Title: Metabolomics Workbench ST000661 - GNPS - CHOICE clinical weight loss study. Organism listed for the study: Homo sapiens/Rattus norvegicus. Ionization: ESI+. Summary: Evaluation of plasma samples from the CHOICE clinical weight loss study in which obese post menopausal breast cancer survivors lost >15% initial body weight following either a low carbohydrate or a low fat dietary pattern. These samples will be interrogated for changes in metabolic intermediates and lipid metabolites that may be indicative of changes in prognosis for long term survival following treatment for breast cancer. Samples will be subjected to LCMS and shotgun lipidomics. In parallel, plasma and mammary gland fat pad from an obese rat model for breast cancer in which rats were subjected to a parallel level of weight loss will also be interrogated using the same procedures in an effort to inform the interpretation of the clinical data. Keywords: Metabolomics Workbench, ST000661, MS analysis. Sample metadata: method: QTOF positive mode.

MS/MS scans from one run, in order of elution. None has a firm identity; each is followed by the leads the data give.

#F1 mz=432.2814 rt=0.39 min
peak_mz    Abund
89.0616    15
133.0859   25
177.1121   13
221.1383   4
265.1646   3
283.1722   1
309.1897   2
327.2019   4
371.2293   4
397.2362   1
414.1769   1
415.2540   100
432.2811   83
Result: Likely Nonaethylene glycol, OCCOCCOCCOCCOCCOCCOCCOCCOCCO (C18H38O10, [M+NH4]+). Confidence 0.86.
Fragment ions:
  133.0859 = C6H13O3+ (piece *CCOCCOCCO)
  177.1121 = C8H17O4+ (piece *CCOCCOCCOCCO)
  221.1383 = C10H21O5+ (piece *CCOCCOCCOCCOCCO)
  415.2540 = C18H39O10+ (NH3 lost)
  432.2811 = precursor
Ranked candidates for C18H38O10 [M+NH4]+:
  Nonaethylene glycol, OCCOCCOCCOCCOCCOCCOCCOCCOCCO 86%
  not listed 14%

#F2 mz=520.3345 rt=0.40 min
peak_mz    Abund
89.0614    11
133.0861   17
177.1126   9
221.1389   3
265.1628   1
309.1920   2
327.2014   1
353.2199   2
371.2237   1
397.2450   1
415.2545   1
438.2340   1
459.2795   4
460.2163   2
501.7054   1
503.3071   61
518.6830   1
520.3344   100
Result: Likely undecaethylene glycol, OCCOCCOCCOCCOCCOCCOCCOCCOCCOCCOCCO (C22H46O12, [M+NH4]+). Class: Organooxygen compounds. Confidence 0.85.
Fragment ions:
  133.0861 = C6H13O3+ (piece *CCOCCOCCO)
  177.1126 = C8H17O4+ (piece *CCOCCOCCOCCO)
  221.1389 = C10H21O5+ (piece *CCOCCOCCOCCOCCO)
  459.2795 = C20H43O11+ (piece *OCCOCCOCCOCCOCCOCCOCCOCCOCCOCCO)
  503.3071 = C22H47O12+ (NH3 lost)
  520.3344 = precursor
Ranked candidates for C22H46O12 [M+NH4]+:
  undecaethylene glycol, OCCOCCOCCOCCOCCOCCOCCOCCOCCOCCOCCO 85%
  not listed 15%

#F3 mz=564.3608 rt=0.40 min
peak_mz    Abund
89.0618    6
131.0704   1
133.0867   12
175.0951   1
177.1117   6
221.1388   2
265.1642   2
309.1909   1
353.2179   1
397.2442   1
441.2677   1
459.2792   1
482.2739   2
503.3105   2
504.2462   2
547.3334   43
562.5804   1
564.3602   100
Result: Likely dodecaethylene glycol, OCCOCCOCCOCCOCCOCCOCCOCCOCCOCCOCCOCCO (C24H50O13, [M+NH4]+). Confidence 0.80.
Fragment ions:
  133.0867 = C6H13O3+ (piece *CCOCCOCCO)
  177.1117 = C8H17O4+ (piece *CCOCCOCCOCCO)
  221.1388 = C10H21O5+ (piece *CCOCCOCCOCCOCCO)
  547.3334 = C24H51O13+ (NH3 lost)
  564.3602 = precursor
Ranked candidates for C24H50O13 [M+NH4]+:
  dodecaethylene glycol, OCCOCCOCCOCCOCCOCCOCCOCCOCCOCCOCCOCCO 80%
  not listed 20%

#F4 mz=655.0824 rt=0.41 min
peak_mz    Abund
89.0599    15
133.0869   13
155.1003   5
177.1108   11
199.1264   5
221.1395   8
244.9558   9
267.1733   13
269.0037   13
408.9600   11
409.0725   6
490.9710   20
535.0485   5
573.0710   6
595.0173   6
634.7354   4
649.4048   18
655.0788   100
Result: Small ions: 133.0869 C6H13O3+, 89.0599 C4H9O2+.

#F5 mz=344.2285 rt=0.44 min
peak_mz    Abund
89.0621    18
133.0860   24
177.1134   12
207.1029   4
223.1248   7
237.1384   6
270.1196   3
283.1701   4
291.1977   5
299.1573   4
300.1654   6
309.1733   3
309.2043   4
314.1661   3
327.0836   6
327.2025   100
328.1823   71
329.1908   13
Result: Likely heptaethylene glycol, OCCOCCOCCOCCOCCOCCOCCO (C14H30O8, [M+NH4]+). This scan alone may not settle the call. Confidence 0.90.
Fragment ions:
  133.0860 = C6H13O3+ (piece *CCOCCOCCO)
  177.1134 = C8H17O4+ (piece *CCOCCOCCOCCO)
  300.1654 = C11H26NO8+ (C3H8 lost)
  327.2025 = C14H31O8+ (NH3 lost)
Ranked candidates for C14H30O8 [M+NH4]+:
  heptaethylene glycol, OCCOCCOCCOCCOCCOCCOCCO 90%
  not listed 10%

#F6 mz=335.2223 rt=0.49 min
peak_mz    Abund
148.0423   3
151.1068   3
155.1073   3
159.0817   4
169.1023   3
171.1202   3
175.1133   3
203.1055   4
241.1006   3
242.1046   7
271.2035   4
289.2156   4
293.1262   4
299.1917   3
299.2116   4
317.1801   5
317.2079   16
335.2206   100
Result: Ion formula C20H31O4+; adduct and structure open.

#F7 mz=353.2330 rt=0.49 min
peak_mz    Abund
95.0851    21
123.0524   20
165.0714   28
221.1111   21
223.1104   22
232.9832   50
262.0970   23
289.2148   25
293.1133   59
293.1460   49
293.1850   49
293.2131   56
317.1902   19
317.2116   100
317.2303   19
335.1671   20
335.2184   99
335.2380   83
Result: Mass differences fit 2 H2O to 317.2116, C2H4O2 to 293.2131. Small ions: 95.0851 C7H11+.

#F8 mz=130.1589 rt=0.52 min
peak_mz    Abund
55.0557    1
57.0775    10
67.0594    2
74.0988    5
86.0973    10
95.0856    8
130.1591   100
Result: Ion formula C8H20N+; adduct and structure open.

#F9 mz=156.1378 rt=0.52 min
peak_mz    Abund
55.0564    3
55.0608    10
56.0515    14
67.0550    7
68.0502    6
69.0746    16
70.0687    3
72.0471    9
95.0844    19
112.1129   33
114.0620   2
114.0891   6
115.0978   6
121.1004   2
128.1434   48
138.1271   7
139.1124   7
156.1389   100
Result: Ion formula C9H18NO+; adduct and structure open. This scan alone may not settle the call. Confidence 0.96.
Fragment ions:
  67.0550 = C5H7+ (C4H11NO lost)
  68.0502 = C4H6N+ (C5H12O lost)
  112.1129 = C7H14N+ (C2H4O lost)
  121.1004 = C9H13+ (H2O + NH3 lost)
  128.1434 = C8H18N+ (CO lost)
  138.1271 = C9H16N+ (H2O lost)
  139.1124 = C9H15O+ (NH3 lost)
  156.1389 = precursor

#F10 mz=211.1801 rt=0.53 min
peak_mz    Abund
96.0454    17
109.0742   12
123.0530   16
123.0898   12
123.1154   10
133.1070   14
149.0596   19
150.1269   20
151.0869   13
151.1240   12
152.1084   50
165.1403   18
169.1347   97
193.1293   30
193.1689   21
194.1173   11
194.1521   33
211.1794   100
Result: Tentative composition C12H23N2O+.

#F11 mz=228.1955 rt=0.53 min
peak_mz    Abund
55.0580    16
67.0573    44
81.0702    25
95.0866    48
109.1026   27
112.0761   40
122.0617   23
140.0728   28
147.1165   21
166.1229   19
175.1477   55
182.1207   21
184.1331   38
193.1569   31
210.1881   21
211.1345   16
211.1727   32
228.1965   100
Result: Tentatively 1-(heptan-2-ylamino)cyclopentane-1-carboxylic acid, CCCCCC(C)NC1(C(=O)O)CCCC1 or a related isomer (C13H25NO2, [M+H]+).

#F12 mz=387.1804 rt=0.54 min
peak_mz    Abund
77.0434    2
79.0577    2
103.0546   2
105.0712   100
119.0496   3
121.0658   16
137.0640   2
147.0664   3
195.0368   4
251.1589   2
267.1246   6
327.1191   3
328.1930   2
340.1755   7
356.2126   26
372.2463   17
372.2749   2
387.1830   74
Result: Ion formula C22H27O6+; adduct and structure open. This scan alone may not settle the call.

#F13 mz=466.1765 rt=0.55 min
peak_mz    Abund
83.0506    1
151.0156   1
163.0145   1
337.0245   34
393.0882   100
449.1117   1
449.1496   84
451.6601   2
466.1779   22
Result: Mass differences fit NH3 to 449.1496. Ranked ion formulas (unconfirmed): C28H24N3O4+ (86% of fragment height); C23H29N3NaO4S+ (89% of fragment height). Under C28H24N3O4+: assigned ions: 449.1496 C28H21N2O4+, 393.0882 C24H13N2O4+.

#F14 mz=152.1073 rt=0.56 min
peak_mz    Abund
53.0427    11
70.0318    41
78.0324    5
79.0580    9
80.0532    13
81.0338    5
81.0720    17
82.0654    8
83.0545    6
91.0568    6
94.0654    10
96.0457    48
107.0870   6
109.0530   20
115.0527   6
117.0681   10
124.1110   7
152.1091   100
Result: Mass differences fit CH3NO to 107.0870, C4H8 to 96.0457. Small ions: 94.0654 C6H8N+, 82.0654 C5H8N+, 81.0338 C5H5O+.

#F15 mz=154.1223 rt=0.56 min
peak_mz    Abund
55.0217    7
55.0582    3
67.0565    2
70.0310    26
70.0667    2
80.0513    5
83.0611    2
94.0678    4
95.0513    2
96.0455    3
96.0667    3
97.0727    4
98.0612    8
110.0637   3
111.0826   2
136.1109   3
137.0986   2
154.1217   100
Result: Tentative composition C9H16NO+. This scan alone may not settle the call.
